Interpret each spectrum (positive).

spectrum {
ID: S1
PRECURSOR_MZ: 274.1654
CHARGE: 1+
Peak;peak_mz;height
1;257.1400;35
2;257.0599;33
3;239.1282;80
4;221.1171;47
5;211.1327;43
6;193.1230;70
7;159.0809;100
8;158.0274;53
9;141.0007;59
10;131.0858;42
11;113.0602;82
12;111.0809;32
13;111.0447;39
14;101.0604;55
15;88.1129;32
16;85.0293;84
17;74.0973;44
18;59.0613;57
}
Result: Ion formula probably C13H24NO5+. tR 1.8 min.
Annotated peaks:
85.0293 = C4H5O2+
101.0604 = C5H9O2+
111.0447 = C6H7O2+
111.0809 = C7H11O+
113.0602 = C6H9O2+
131.0858 = C10H11+
159.0809 = C11H11O+
193.1230 = C12H17O2+
211.1327 = C12H19O3+
221.1171 = C13H17O3+
239.1282 = C13H19O4+
257.1400 = C13H21O5+

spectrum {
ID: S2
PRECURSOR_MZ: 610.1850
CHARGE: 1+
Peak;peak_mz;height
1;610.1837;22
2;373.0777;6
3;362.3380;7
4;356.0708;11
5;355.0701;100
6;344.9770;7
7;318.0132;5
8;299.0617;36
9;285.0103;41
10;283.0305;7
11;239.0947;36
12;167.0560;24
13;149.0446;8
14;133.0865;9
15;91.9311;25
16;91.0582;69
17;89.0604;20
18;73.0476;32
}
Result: Reads as siloxane background ion. tR 1.8 min.

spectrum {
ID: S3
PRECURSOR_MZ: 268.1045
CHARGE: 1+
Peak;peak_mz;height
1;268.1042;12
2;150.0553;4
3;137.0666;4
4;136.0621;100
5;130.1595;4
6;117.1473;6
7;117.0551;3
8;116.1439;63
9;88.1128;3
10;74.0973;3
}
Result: [M+H]+ of C10H13N5O4; probably Adenosine, Nc1ncnc2c1ncn2C1OC(CO)C(O)C1O or a near isomer. Likely class: Purine nucleosides. tR 1.7 min.
Annotated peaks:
136.0621 = C5H6N5+
268.1042 = C10H14N5O4+ (precursor)
Candidates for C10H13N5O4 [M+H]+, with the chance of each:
Adenosine, Nc1ncnc2c1ncn2C1OC(CO)C(O)C1O 0.38
something else 0.62

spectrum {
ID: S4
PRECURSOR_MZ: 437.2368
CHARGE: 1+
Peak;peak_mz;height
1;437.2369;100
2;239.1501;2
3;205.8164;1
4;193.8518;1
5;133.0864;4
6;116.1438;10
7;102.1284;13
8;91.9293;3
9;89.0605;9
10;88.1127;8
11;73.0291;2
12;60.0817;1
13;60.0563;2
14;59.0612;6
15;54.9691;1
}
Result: By mass alone: 116.1438 C7H18N+, 102.1284 C6H16N+, 89.0605 C4H9O2+, 88.1127 C5H14N+, 73.0291 C3H5O2+, 60.0817 C3H10N+, 59.0612 C2H7N2+. Often a marker: 89.0605 (polyethylene glycol unit); isomers are possible. tR 1.7 min.

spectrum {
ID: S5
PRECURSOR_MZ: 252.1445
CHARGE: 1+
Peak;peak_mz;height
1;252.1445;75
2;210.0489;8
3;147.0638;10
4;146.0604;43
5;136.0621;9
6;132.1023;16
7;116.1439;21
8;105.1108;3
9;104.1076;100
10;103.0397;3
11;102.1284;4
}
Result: C10H22NO6+; most likely C10H22NO6 as [M]+. No structure assigned. This scan alone may not settle the call. tR 1.7 min.
Annotated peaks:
102.1284 = C6H16N+
104.1076 = C5H14NO+
116.1439 = C7H18N+
132.1023 = C6H14NO2+
136.0621 = C4H10NO4+
252.1445 = C10H22NO6+ (precursor)
Candidates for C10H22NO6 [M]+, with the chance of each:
C[N+](C)(C)CCOC(=O)C(O)C(O)C(O)CO (in silico) 0.14
something else 0.86

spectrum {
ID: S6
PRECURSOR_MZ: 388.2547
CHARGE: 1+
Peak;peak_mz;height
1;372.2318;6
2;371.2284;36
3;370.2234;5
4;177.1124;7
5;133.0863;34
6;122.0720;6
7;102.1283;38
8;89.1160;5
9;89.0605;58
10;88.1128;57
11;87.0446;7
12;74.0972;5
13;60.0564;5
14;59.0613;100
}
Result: Ion formula C16H38NO9+; adduct and structure open. tR 1.8 min.
Annotated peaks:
87.0446 = C4H7O2+
89.0605 = C4H9O2+
133.0863 = C6H13O3+
177.1124 = C8H17O4+
371.2284 = C16H35O9+

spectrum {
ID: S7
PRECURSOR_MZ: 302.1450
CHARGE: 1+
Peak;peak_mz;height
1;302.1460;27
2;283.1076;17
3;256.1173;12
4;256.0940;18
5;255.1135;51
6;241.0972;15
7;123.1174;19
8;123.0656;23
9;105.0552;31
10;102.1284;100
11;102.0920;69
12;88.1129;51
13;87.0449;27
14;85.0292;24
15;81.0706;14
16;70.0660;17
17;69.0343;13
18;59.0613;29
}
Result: Ion formula probably C10H24NO9+. This scan alone may not settle the call. tR 1.8 min.
Annotated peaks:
69.0343 = C4H5O+
81.0706 = C6H9+
85.0292 = C4H5O2+
87.0449 = C4H7O2+
105.0552 = C4H9O3+
123.0656 = C4H11O4+
123.1174 = C9H15+
302.1460 = C10H24NO9+ (precursor)

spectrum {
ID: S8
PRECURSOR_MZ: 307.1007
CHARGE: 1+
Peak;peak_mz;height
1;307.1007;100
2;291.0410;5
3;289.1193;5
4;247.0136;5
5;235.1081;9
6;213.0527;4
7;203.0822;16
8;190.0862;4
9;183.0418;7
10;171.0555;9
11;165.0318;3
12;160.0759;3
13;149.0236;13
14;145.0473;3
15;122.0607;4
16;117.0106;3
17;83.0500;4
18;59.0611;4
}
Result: Reads as metal adduct ion. tR 1.7 min.

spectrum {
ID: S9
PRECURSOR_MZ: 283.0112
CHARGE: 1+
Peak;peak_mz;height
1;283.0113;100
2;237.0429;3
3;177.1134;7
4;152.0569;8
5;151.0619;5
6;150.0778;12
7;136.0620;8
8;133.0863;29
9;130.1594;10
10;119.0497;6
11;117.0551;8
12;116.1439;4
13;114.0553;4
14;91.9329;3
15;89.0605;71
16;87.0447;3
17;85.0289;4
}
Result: By mass alone: 117.0551 C5H9O3+, 89.0605 C4H9O2+. Often a marker: 89.0605 (polyethylene glycol unit); isomers are possible. tR 1.7 min.

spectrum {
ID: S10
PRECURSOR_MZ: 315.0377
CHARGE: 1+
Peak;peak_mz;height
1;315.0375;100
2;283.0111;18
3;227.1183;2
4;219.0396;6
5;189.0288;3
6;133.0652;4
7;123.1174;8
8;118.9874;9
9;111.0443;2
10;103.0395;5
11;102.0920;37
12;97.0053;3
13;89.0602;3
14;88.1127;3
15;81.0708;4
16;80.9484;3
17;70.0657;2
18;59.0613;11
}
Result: Ion formula probably C7H18NaO8P2+. tR 1.7 min.

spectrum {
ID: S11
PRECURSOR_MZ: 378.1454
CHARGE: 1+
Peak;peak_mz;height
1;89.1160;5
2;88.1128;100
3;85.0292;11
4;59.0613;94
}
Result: Candidate ion formulas, none certain: C21H20N3O4+ (score 0.60, explains 86%). The first would be C21H19N3O4 as [M+H]+. If C21H20N3O4+: assigned ions: 85.0292 C4H5O2+, 59.0613 C2H7N2+. tR 1.8 min.

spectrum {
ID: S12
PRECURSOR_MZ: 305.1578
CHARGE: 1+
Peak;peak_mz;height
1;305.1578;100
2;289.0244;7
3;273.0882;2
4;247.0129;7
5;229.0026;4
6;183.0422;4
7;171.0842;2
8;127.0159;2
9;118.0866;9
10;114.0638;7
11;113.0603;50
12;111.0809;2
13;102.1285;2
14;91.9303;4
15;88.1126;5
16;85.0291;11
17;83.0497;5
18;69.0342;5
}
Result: Likely Hexaethylene glycol, OCCOCCOCCOCCOCCOCCO (C12H26O7, [M+Na]+). Likely class: Organooxygen compounds. This ion alone may not settle the call. tR 1.8 min.
Annotated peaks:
69.0342 = C4H5O+
83.0497 = C5H7O+
85.0291 = C4H5O2+
111.0809 = C7H11O+
113.0603 = C6H9O2+
305.1578 = C12H26NaO7+ (precursor)

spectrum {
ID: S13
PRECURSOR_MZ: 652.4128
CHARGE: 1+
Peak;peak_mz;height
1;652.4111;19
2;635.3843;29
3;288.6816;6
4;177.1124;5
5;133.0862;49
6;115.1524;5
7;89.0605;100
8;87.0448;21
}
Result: Likely HO-PEG14-OH, OCCOCCOCCOCCOCCOCCOCCOCCOCCOCCOCCOCCOCCOCCO (C28H58O15, [M+NH4]+). Likely class: Organooxygen compounds. tR 1.7 min.
Annotated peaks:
87.0448 = C4H7O2+
89.0605 = C4H9O2+ (*CCOCCO)
133.0862 = C6H13O3+ (*CCOCCOCCO)
177.1124 = C8H17O4+ (*CCOCCOCCOCCO)
635.3843 = C28H59O15+
652.4111 = C28H62NO15+ (precursor)
Candidates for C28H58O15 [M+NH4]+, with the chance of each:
HO-PEG14-OH, OCCOCCOCCOCCOCCOCCOCCOCCOCCOCCOCCOCCOCCOCCO 0.84
something else 0.16

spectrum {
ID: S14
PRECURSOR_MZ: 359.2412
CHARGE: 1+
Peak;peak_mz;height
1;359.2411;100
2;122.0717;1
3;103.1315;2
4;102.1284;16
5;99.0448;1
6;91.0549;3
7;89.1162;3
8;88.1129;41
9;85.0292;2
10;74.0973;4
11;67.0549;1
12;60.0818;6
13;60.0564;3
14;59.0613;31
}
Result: Ion formula C17H36NaO6+; adduct and structure open. This ion alone may not settle the call. tR 1.8 min.

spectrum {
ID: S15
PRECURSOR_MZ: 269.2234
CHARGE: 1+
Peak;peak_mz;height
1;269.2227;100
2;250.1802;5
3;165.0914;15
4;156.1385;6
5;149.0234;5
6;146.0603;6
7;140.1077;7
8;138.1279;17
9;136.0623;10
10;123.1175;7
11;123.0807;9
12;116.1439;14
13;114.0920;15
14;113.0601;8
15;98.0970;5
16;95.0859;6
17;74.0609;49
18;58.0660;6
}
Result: By mass alone: 138.1279 C9H16N+, 123.1175 C9H15+, 116.1439 C7H18N+, 98.0970 C6H12N+, 95.0859 C7H11+, 74.0609 C3H8NO+, 58.0660 C3H8N+. Candidate ion formulas, none certain: C15H29N2O2+ (score 0.17, explains 74%). tR 1.8 min.

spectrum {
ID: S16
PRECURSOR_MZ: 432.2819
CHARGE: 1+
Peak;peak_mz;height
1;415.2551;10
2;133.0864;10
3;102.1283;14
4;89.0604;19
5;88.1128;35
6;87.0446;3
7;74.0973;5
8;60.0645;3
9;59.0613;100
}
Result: Ion formula probably C18H42NO10+. This scan alone may not settle the call. Some main peaks are unassigned, so the spectrum may be mixed. tR 1.8 min.

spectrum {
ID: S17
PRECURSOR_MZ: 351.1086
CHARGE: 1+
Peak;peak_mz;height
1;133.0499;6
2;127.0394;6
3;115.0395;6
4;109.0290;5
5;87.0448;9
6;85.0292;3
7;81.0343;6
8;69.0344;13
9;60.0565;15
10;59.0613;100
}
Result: By mass alone: 115.0395 C5H7O3+, 87.0448 C4H7O2+, 69.0344 C4H5O+, 59.0613 C2H7N2+. Candidate ion formulas, none certain: C18H15N4O4+ (score 0.23, explains 93%). tR 1.7 min.

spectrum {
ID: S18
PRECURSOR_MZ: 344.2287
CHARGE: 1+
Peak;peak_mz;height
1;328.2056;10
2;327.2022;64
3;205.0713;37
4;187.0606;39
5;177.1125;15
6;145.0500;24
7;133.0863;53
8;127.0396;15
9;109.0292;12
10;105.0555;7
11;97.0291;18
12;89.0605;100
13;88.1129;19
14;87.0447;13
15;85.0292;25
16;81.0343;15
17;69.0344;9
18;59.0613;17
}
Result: [M+NH4]+ of C14H30O8; best candidate, uncertain: heptaethylene glycol, OCCOCCOCCOCCOCCOCCOCCO. tR 1.7 min.
Annotated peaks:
69.0344 = C4H5O+
81.0343 = C5H5O+
85.0292 = C4H5O2+
87.0447 = C4H7O2+
89.0605 = C4H9O2+
97.0291 = C5H5O2+
105.0555 = C4H9O3+
109.0292 = C6H5O2+
127.0396 = C6H7O3+
133.0863 = C6H13O3+
145.0500 = C6H9O4+
177.1125 = C8H17O4+
187.0606 = C8H11O5+
327.2022 = C14H31O8+
Candidates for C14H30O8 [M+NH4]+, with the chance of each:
heptaethylene glycol, OCCOCCOCCOCCOCCOCCOCCO 0.56
something else 0.44

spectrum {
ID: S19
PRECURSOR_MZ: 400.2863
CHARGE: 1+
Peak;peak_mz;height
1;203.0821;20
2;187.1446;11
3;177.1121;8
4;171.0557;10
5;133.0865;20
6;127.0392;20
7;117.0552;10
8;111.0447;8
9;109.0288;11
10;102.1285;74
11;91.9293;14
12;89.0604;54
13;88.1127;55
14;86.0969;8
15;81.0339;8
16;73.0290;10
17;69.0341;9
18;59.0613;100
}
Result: By mass alone: 117.0552 C5H9O3+, 102.1285 C6H16N+, 89.0604 C4H9O2+, 88.1127 C5H14N+, 86.0969 C5H12N+, 73.0290 C3H5O2+, 59.0613 C2H7N2+. Often a marker: 89.0604 (polyethylene glycol unit); isomers are possible. tR 1.7 min.

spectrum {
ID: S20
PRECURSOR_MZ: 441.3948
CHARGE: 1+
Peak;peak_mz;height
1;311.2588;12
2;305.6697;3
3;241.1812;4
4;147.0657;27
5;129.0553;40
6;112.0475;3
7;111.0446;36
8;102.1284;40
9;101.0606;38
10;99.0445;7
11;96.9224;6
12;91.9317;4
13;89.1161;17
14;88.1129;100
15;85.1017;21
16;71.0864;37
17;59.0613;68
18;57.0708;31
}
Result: C27H53O4+; most likely C27H52O4 as [M+H]+. No structure assigned. Likely class: Fatty Acyls. tR 1.8 min.
Annotated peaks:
57.0708 = C4H9+
71.0864 = C5H11+
85.1017 = C6H13+
99.0445 = C5H7O2+
101.0606 = C5H9O2+
111.0446 = C6H7O2+
129.0553 = C6H9O3+
147.0657 = C6H11O4+
241.1812 = C14H25O3+
311.2588 = C19H35O3+
Candidates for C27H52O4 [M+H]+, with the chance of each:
CCCCCCCCCCCCCOC(=O)CCCCC(=O)OCCCCCCCC (in silico) 0.14
something else 0.86

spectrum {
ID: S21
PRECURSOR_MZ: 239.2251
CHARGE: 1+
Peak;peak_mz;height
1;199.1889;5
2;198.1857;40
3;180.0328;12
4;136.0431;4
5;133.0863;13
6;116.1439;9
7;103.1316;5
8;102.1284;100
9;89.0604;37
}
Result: By mass alone: 116.1439 C7H18N+, 102.1284 C6H16N+. tR 1.7 min.

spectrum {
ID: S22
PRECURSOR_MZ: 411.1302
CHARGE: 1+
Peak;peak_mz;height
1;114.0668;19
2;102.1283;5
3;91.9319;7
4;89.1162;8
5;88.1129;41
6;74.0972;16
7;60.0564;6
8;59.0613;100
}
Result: By mass alone: 102.1283 C6H16N+, 88.1129 C5H14N+, 74.0972 C4H12N+, 59.0613 C2H7N2+. Candidate ion formulas, none certain: C20H19N4O6+ (score 0.14, explains 73%). tR 1.7 min.

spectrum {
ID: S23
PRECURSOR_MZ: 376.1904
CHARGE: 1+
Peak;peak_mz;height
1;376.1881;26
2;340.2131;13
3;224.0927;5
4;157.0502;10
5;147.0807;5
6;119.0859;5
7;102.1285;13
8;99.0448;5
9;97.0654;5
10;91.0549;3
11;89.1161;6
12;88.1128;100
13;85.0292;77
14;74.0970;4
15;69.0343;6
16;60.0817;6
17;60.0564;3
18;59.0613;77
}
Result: By mass alone: 102.1285 C6H16N+, 88.1128 C5H14N+, 85.0292 C4H5O2+, 60.0817 C3H10N+, 59.0613 C2H7N2+. Often a marker: 85.0292 (the acylcarnitine marker); isomers are possible. Candidate ion formulas, none certain: C16H30N3O5S+ (score 0.13, explains 89%). tR 1.8 min.

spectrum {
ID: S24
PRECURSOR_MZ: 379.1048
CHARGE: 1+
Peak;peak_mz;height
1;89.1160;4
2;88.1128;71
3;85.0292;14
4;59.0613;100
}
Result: By mass alone: 88.1128 C5H14N+, 85.0292 C4H5O2+, 59.0613 C2H7N2+. Candidate ion formulas, none certain: C19H15N4O5+ (score 0.08, explains 83%). tR 1.8 min.

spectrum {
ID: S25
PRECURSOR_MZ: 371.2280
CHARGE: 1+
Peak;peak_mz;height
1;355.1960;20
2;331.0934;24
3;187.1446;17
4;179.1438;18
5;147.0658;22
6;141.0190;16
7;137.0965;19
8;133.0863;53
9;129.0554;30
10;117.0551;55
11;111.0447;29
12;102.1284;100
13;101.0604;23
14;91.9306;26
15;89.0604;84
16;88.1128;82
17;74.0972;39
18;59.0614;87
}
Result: Ion formula probably C16H35O9+. tR 1.8 min.
Annotated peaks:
89.0604 = C4H9O2+
101.0604 = C5H9O2+
111.0447 = C6H7O2+
117.0551 = C5H9O3+
129.0554 = C6H9O3+
133.0863 = C6H13O3+
137.0965 = C9H13O+
141.0190 = C6H5O4+
147.0658 = C6H11O4+
179.1438 = C12H19O+
355.1960 = C15H31O9+

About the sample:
Sample origin: Homo sapiens
Instrument: Q-Exactive
Preparation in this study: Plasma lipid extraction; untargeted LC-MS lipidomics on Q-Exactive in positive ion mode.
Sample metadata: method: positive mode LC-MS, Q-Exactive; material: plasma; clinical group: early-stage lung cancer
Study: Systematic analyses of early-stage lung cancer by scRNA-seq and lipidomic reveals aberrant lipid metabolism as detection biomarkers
